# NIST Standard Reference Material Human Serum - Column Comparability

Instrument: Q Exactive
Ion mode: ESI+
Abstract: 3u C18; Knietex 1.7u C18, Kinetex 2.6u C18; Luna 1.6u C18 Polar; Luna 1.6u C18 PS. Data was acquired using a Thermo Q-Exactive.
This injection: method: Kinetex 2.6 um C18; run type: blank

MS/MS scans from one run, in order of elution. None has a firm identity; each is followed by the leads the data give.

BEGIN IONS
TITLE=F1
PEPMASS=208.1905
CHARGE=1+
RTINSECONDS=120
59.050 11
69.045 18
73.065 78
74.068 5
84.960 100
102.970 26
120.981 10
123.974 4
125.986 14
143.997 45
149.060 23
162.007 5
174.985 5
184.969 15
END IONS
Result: Ion formula probably C10H26NO3+. This spectrum alone may not be enough to confirm it. Much of the strong signal is not assigned to this ion.

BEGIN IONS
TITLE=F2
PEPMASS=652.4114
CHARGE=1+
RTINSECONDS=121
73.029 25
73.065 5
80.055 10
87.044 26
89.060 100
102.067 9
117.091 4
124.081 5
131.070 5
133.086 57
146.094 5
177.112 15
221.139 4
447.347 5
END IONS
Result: [M+NH4]+ of C28H58O15; probably HO-PEG14-OH, OCCOCCOCCOCCOCCOCCOCCOCCOCCOCCOCCOCCOCCOCCO or a near isomer.
Peak formulas, by exact mass: m/z 73.029 C3H5O2+ | m/z 73.065 C4H9O+ | m/z 87.044 C4H7O2+ | m/z 89.060 C4H9O2+ | m/z 117.091 C6H13O2+ | m/z 131.070 C6H11O3+ | m/z 133.086 C6H13O3+ | m/z 177.112 C8H17O4+ | m/z 221.139 C10H21O5+
Structure candidates for C28H58O15 [M+NH4]+, most likely first: 0.41 HO-PEG14-OH, OCCOCCOCCOCCOCCOCCOCCOCCOCCOCCOCCOCCOCCOCCO | 0.59 not listed

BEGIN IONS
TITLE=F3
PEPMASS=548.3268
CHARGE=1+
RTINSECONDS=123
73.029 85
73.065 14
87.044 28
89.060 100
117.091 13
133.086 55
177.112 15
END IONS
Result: C23H50NO13+; most likely C23H46O13 as [M+NH4]+. No structure assigned. Class: Carboxylic acids and derivatives.
Peak formulas, by exact mass: m/z 73.029 C3H5O2+ | m/z 73.065 C4H9O+ | m/z 87.044 C4H7O2+ | m/z 89.060 C4H9O2+ | m/z 117.091 C6H13O2+ | m/z 133.086 C6H13O3+ | m/z 177.112 C8H17O4+
Structure candidates for C23H46O13 [M+NH4]+, most likely first: 0.20 O=COCCOCCOCCOCCOCCOCCOCCOCCOCCOCCOCCO (in silico) | 0.80 not listed

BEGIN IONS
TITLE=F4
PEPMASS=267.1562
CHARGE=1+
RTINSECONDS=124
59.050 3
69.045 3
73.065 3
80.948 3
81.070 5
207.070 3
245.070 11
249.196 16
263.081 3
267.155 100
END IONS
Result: Unknown.

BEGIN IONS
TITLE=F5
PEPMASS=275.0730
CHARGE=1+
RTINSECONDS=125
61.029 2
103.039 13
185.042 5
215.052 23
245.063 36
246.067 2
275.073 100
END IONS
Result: Ion formula probably C9H16NaO8+.
Peak formulas, by exact mass: m/z 61.029 C2H5O2+ | m/z 103.039 C4H7O3+ | m/z 185.042 C6H10NaO5+ loss of C3H6O3 | m/z 215.052 C7H12NaO6+ loss of C2H4O2 | m/z 245.063 C8H14NaO7+ loss of CH2O | m/z 275.073 C9H16NaO8+ (precursor)
Structure candidates for C9H16O8 [M+Na]+, most likely first: 0.28 acetyloxymethoxymethoxymethoxymethoxymethyl acetate, CC(=O)OCOCOCOCOCOC(C)=O | 0.72 not listed

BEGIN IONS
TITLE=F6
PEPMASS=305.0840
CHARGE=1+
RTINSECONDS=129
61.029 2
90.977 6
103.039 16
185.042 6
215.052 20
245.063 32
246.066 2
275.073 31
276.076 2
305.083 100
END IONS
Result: Ion formula probably C10H18NaO9+.
Peak formulas, by exact mass: m/z 61.029 C2H5O2+ | m/z 103.039 C4H7O3+ | m/z 185.042 C6H10NaO5+ | m/z 215.052 C7H12NaO6+ loss of C3H6O3 | m/z 245.063 C8H14NaO7+ loss of C2H4O2 | m/z 275.073 C9H16NaO8+ loss of CH2O | m/z 305.083 C10H18NaO9+ (precursor)

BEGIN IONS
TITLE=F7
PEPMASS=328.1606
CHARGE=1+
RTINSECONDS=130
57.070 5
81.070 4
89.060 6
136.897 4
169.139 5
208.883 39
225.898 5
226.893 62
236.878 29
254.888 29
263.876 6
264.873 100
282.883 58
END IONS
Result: Unknown.

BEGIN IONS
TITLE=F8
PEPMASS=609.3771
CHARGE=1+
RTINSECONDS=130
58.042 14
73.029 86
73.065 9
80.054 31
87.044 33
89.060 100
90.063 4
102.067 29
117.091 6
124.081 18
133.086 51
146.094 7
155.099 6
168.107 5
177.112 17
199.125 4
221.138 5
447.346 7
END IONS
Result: Formula candidates: C30H58O10P+ (score 0.08, explains 85%).

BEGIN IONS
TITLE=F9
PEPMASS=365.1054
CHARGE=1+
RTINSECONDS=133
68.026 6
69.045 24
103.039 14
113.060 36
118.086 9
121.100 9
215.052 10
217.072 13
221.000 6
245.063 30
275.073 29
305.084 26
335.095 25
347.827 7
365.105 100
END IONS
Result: [M+Na]+ of C12H22O11; a weak lead is Melibiose, OCC1OC(OCC2OC(O)C(O)C(O)C2O)C(O)C(O)C1O or something close to it.
Peak formulas, by exact mass: m/z 103.039 C4H7O3+ | m/z 113.060 C6H9O2+ | m/z 121.100 C9H13+ | m/z 215.052 C7H12NaO6+ | m/z 217.072 C9H13O6+ | m/z 245.063 C8H14NaO7+ | m/z 275.073 C9H16NaO8+ loss of C3H6O3 | m/z 305.084 C10H18NaO9+ loss of C2H4O2 | m/z 335.095 C11H20NaO10+ loss of CH2O | m/z 365.105 C12H22NaO11+ (precursor)
Structure candidates for C12H22O11 [M+Na]+, most likely first: 0.07 Melibiose, OCC1OC(OCC2OC(O)C(O)C(O)C2O)C(O)C(O)C1O | 0.07 CC(=O)OCOCOCOCOCOCOCOCOC(C)=O | 0.86 not listed

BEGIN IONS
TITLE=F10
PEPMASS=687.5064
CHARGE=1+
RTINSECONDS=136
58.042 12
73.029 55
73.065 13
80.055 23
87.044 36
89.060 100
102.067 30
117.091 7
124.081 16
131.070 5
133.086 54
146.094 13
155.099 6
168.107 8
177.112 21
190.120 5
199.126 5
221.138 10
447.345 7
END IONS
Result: Not annotated.

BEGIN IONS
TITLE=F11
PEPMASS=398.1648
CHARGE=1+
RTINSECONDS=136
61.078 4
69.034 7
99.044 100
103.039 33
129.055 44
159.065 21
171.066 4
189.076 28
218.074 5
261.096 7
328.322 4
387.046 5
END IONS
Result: Formula candidates: C15H28NO11+ (score 0.83, explains 83%). Assuming C15H28NO11+: fragments: 261.096 C11H17O7+, 189.076 C8H13O5+, 171.066 C8H11O4+, 159.065 C7H11O4+, 129.055 C6H9O3+, 103.039 C4H7O3+, 99.044 C5H7O2+, 69.034 C4H5O+.

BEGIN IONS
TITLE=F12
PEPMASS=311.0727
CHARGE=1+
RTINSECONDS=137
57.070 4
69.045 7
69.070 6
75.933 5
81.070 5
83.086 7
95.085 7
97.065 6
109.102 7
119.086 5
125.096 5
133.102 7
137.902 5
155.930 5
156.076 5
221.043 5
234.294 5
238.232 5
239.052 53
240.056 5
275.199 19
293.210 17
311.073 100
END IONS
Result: Ion formula probably C10H19N2O5S2+. This spectrum alone may not be enough to confirm it.
Peak formulas, by exact mass: m/z 57.070 C4H9+ | m/z 69.045 C3H5N2+ | m/z 69.070 C5H9+ | m/z 81.070 C6H9+ | m/z 83.086 C6H11+ | m/z 95.085 C7H11+ | m/z 97.065 C6H9O+ | m/z 109.102 C8H13+ | m/z 119.086 C9H11+ | m/z 125.096 C8H13O+ | m/z 133.102 C10H13+ | m/z 239.052 C7H15N2O3S2+ loss of C3H4O2 | m/z 311.073 C10H19N2O5S2+ (precursor)
Structure candidates for C10H18N2O5S2 [M+H]+, most likely first: 0.14 CSCSCC(NC(=O)CCC(N)C(=O)O)C(=O)O (in silico) | 0.86 not listed

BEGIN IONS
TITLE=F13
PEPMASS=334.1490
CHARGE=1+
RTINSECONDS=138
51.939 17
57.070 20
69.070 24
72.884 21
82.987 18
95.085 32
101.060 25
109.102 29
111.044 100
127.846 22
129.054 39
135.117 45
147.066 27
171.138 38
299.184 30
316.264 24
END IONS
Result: Formula candidates: C14H24NO8+ (score 0.71, explains 68%). Top candidate: [M+NH4]+ of C14H20O8. Assuming C14H24NO8+: peaks explained: 171.138 C10H19O2+, 147.066 C6H11O4+, 135.117 C10H15+, 129.054 C6H9O3+, 111.044 C6H7O2+, 109.102 C8H13+, 101.060 C5H9O2+, 95.085 C7H11+, 69.070 C5H9+, 57.070 C4H9+.

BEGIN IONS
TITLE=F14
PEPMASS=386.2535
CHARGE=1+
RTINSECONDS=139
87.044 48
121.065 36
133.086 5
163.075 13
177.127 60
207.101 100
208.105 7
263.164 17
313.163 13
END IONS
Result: Likely Cc1cc(CCC(=O)OCCOCCOCCO)cc(C(C)(C)C)c1O (C20H32O6, [M+NH4]+). Class: Benzene and substituted derivatives.
Peak formulas, by exact mass: m/z 87.044 C4H7O2+ | m/z 121.065 C8H9O+ | m/z 133.086 C6H13O3+ | m/z 163.075 C10H11O2+ | m/z 177.127 C12H17O+ | m/z 207.101 C12H15O3+ | m/z 313.163 C16H25O6+ loss of C4H11N
Structure candidates for C20H32O6 [M+NH4]+, most likely first: 0.80 Cc1cc(CCC(=O)OCCOCCOCCO)cc(C(C)(C)C)c1O | 0.20 not listed

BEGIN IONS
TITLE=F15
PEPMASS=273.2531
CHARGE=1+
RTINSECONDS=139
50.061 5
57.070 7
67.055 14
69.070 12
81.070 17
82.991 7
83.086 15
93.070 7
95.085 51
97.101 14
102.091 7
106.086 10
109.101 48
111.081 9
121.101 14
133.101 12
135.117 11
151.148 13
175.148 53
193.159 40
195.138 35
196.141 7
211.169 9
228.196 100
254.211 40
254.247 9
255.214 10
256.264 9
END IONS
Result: Formula candidates: C15H33N2O2+ (score 0.09, explains 63%). Mass differences fit C2H7N to 228.196.

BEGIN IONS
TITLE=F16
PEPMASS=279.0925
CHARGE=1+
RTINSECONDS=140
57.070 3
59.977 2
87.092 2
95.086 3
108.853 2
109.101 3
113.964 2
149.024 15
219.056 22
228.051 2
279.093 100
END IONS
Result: Ion formula C18H16OP+; adduct and structure open.

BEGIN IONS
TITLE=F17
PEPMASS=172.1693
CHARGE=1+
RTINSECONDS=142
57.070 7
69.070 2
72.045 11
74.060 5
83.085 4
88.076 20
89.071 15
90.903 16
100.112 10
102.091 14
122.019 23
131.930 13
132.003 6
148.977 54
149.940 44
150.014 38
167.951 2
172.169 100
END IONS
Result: C10H22NO+; most likely C10H21NO as [M+H]+. No structure assigned. Much of the strong signal is not assigned to this ion.

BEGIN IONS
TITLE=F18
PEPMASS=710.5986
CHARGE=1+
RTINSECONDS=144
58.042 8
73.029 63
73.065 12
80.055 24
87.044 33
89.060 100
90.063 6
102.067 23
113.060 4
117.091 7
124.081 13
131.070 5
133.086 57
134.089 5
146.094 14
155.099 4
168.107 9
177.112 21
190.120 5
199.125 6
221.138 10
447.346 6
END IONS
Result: No annotation.

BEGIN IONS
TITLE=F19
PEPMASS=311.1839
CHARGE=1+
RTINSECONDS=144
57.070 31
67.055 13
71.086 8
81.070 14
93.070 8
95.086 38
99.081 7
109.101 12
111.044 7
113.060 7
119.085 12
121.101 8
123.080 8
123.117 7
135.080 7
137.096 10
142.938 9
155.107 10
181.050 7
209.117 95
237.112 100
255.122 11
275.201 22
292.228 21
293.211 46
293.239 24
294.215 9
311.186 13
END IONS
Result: Mass differences fit C4H8 to 255.122.
